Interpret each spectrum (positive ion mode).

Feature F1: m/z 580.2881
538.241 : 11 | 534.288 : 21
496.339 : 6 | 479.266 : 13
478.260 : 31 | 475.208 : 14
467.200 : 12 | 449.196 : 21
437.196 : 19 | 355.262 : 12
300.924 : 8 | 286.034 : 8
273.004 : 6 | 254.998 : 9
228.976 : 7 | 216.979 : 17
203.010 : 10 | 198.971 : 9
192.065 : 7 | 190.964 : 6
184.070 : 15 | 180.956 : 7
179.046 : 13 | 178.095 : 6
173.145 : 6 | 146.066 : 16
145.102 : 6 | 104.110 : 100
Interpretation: Precursor loses CH2O2 to 534.288. Low-mass fragments fit 145.102 C11H13+. It comes off at 394 s.

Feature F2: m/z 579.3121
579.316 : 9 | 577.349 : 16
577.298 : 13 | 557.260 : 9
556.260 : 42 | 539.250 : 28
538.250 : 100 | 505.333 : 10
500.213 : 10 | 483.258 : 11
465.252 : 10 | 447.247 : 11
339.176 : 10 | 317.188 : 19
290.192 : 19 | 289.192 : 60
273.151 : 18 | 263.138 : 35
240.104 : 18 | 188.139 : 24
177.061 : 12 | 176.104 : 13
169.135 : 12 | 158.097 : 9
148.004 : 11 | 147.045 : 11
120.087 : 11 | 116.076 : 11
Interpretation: C32H43N4O6+; most likely C32H42N4O6 as [M+H]+. No structure assigned. This scan alone may not settle the call. It comes off at 314 s.
Fragment ions: m/z 147.045 C9H7O2+; m/z 158.097 C11H12N+; m/z 188.139 C8H18N3O2+; m/z 240.104 C15H14NO2+; m/z 263.138 C14H19N2O3+; m/z 273.151 C20H19N+•; m/z 289.192 C17H25N2O2+; m/z 290.192 C21H24N+; m/z 317.188 C18H25N2O3+; m/z 339.176 C25H23O+; m/z 483.258 C26H35N4O5+ (C6H8O lost); m/z 579.316 C32H43N4O6+ precursor

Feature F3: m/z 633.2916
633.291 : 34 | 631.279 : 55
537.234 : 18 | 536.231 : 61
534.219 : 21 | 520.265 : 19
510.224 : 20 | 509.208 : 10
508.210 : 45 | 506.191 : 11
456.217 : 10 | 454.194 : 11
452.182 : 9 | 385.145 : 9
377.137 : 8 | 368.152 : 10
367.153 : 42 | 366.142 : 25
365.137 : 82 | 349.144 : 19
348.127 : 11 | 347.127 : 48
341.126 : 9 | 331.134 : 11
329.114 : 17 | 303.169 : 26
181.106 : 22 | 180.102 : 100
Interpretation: Formula candidates: C39H41N2O6+, score 0.26. It comes off at 339 s.

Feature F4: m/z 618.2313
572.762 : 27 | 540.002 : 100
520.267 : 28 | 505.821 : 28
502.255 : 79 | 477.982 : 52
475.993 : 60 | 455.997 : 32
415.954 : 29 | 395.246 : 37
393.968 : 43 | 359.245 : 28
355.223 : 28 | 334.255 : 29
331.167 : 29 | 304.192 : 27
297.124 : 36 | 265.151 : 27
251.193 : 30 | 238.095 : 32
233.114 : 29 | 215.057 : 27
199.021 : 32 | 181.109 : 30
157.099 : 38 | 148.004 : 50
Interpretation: Tentative composition C26H45NNaO10S2+. This scan alone may not settle the call. It comes off at 455 s.
Fragment ions: m/z 233.114 C12H18NaO3+; m/z 238.095 C9H20NO2S2+; m/z 304.192 C18H26NO3+; m/z 355.223 C21H32NaO3+

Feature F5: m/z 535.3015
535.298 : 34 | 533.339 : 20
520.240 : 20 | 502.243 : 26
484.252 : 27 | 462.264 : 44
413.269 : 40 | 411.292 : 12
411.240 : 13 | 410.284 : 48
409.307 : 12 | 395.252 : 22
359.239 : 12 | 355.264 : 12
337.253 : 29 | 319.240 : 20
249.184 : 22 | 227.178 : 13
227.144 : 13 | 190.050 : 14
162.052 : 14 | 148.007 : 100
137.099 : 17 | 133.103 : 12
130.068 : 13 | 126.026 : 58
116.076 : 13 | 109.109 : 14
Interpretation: Tentative composition C25H47N2O8S+. This scan alone may not settle the call. It comes off at 279 s.
Fragment ions: m/z 126.026 C5H6N2S+•; m/z 130.068 C6H12NS+; m/z 148.007 C4H6NO3S+; m/z 190.050 C10H8NO3+; m/z 227.144 C16H19O+; m/z 249.184 C16H25O2+; m/z 413.269 C18H41N2O6S+; m/z 484.252 C25H40O7S+•
Candidates for C25H46N2O8S [M+H]+, with the chance of each: C[N+](C)(C)CC(CC(=O)[O-])OC(=O)CCCCCCCC=CCCCCCC(=O)NCCS(=O)(=O)O (in silico), p=0.13; something else, p=0.87

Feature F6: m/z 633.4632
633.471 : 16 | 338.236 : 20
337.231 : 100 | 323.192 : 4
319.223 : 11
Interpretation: Tentative composition C36H66NaO7+. This scan alone may not settle the call. Some main peaks are unassigned, so the spectrum may be mixed. It comes off at 481 s.

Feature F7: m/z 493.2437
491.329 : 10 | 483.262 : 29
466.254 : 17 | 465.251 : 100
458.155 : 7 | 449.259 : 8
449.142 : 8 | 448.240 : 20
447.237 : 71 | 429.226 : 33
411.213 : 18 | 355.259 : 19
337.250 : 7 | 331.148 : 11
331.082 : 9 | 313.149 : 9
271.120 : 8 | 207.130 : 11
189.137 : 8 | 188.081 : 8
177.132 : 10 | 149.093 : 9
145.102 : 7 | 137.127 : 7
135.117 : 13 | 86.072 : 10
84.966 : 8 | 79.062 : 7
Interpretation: Precursor loses CO to 465.251. Low-mass fragments fit 145.102 C11H13+, 135.117 C10H15+. It comes off at 303 s.

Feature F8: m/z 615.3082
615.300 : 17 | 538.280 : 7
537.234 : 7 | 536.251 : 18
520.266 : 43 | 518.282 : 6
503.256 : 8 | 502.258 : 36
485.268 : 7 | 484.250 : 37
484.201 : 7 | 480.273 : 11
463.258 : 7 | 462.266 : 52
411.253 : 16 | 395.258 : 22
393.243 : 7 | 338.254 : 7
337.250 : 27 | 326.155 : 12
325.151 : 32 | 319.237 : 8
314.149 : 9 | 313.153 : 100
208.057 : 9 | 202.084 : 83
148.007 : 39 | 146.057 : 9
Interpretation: Tentatively Urobilinogen, CCC1=C(C)C(Cc2[nH]c(Cc3[nH]c(CC4NC(=O)C(C)=C4CC)c(C)c3CCC(=O)O)c(CCC(=O)O)c2C)NC1=O (C33H44N4O6, [M+Na]+). Likely class: Tetrapyrroles and derivatives. This scan alone may not settle the call. It comes off at 332 s.
Fragment ions: m/z 462.266 C29H36NO4+; m/z 520.266 C29H39NNaO6+ (C4H5N3 lost)
Candidates for C33H44N4O6 [M+Na]+, with the chance of each: Urobilinogen, CCC1=C(C)C(Cc2[nH]c(Cc3[nH]c(CC4NC(=O)C(C)=C4CC)c(C)c3CCC(=O)O)c(CCC(=O)O)c2C)NC1=O, p=0.68; CCC1=C(C)C(Cc2[nH]c(Cc3[nH]c(CC4NC(=O)C(CC)=C4C)c(C)c3CCC(=O)O)c(CCC(=O)O)c2C)NC1=O, p=0.07; something else, p=0.25

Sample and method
Organism: Mus musculus
Acquired on: maXis 4G
Extract: methanol-water (7:3)
Treatment: phenylalanocholic, leucocholic and tyrosocholic acid gavage
Material: feces
Time: time point 1
Study: Bile acids gavage experiment
Accession: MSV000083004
